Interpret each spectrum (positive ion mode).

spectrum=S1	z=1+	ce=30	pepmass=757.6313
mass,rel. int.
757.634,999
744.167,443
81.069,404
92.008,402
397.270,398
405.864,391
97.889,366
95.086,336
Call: Composition C46H86NaO6+; not identified further. Another ion of the same compound would help confirm this. It comes off at 1441 s.

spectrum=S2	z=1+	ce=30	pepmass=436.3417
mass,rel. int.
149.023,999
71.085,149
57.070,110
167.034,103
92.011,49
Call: Likely formula C26H42O4 ([M+NH4]+, ion C26H46NO4+). It comes off at 1442 s.
Fragment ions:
- m/z 57.070 C4H9+
- m/z 71.085 C5H11+
- m/z 149.023 C8H5O3+
- m/z 167.034 C8H7O4+
Candidates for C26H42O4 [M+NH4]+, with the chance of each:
- 0.11 Dinonyl phthalate, CCCCCCCCCOC(=O)c1ccccc1C(=O)OCCCCCCCCC
- 0.05 Octyl decyl phthalate, CCCCCCCCCCOC(=O)c1ccccc1C(=O)OCCCCCCCC
- 0.04 1-O-heptyl 2-O-undecyl benzene-1,2-dicarboxylate, CCCCCCCCCCCOC(=O)c1ccccc1C(=O)OCCCCCCC
- 0.03 bis(2-ethylheptyl) benzene-1,2-dicarboxylate, CCCCCC(CC)COC(=O)c1ccccc1C(=O)OCC(CC)CCCCC
- 0.77 something else

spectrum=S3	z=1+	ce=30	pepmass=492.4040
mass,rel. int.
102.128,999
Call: Ion formula probably C30H54NO4+. It comes off at 1443 s.

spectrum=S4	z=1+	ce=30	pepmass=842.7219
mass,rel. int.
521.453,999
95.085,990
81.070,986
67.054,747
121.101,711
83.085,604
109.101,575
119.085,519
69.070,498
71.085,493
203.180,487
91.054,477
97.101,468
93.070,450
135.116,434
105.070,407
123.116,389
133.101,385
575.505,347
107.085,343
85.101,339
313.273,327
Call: Composition C53H96NO6+; not identified further. Class: Glycerolipids. It comes off at 1444 s.
Fragment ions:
- m/z 67.054 C5H7+
- m/z 69.070 C5H9+
- m/z 71.085 C5H11+
- m/z 81.070 C6H9+
- m/z 83.085 C6H11+
- m/z 85.101 C6H13+
- m/z 91.054 C7H7+
- m/z 93.070 C7H9+
- m/z 95.085 C7H11+
- m/z 97.101 C7H13+
- m/z 105.070 C8H9+
- m/z 107.085 C8H11+
- m/z 109.101 C8H13+
- m/z 119.085 C9H11+
- m/z 121.101 C9H13+
- m/z 123.116 C9H15+
- m/z 133.101 C10H13+
- m/z 135.116 C10H15+
- m/z 203.180 C15H23+
- m/z 313.273 C19H37O3+

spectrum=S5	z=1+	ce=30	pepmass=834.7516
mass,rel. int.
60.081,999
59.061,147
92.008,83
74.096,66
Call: Ion formula probably C52H100NO6+. It comes off at 1444 s.

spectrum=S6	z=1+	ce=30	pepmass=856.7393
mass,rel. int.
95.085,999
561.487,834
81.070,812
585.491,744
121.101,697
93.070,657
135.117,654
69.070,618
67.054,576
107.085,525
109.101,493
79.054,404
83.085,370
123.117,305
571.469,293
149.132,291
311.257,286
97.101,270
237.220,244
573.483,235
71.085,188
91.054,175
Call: Likely formula C54H94O6 ([M+NH4]+, ion C54H98NO6+). It comes off at 1445 s.
Fragment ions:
- m/z 67.054 C5H7+
- m/z 69.070 C5H9+
- m/z 71.085 C5H11+
- m/z 79.054 C6H7+
- m/z 81.070 C6H9+
- m/z 83.085 C6H11+
- m/z 91.054 C7H7+
- m/z 93.070 C7H9+
- m/z 95.085 C7H11+
- m/z 97.101 C7H13+
- m/z 107.085 C8H11+
- m/z 109.101 C8H13+
- m/z 121.101 C9H13+
- m/z 123.117 C9H15+
- m/z 135.117 C10H15+
- m/z 149.132 C11H17+
- m/z 237.220 C16H29O+
- m/z 311.257 C19H35O3+
- m/z 561.487 C36H65O4+
- m/z 571.469 C37H63O4+

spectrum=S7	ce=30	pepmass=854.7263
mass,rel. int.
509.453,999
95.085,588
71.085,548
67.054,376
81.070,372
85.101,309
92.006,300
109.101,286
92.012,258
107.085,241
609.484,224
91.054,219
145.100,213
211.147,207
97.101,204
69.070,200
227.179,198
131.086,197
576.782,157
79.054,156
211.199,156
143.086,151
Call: Small ions: 145.100 C11H13+, 143.086 C11H11+, 109.101 C8H13+, 107.085 C8H11+, 97.101 C7H13+, 95.085 C7H11+, 91.054 C7H7+, 85.101 C6H13+, 81.070 C6H9+, 79.054 C6H7+, 71.085 C5H11+, 69.070 C5H9+, 67.054 C5H7+. No confident formula. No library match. It comes off at 1445 s.

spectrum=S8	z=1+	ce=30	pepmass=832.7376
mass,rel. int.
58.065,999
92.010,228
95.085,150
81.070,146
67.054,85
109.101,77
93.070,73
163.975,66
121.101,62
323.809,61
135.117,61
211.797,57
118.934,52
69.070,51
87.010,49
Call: Ion formula probably C52H98NO6+. It comes off at 1446 s.
Fragment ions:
- m/z 58.065 C3H8N+
- m/z 67.054 C5H7+
- m/z 69.070 C5H9+
- m/z 81.070 C6H9+
- m/z 93.070 C7H9+
- m/z 95.085 C7H11+
- m/z 109.101 C8H13+
- m/z 121.101 C9H13+
- m/z 135.117 C10H15+

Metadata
Sample origin: Mus musculus
Acquired on: Thermo Q Exactive Orbitrap
This injection: treatment: even-chain fatty acid mix (FA 16:0, FA 16:1(9Z)); dose: 100 uM; material: differentiated adipocytes (cultured cells); time: 96 h; genotype: wild type; strain: 3T3-L1
Data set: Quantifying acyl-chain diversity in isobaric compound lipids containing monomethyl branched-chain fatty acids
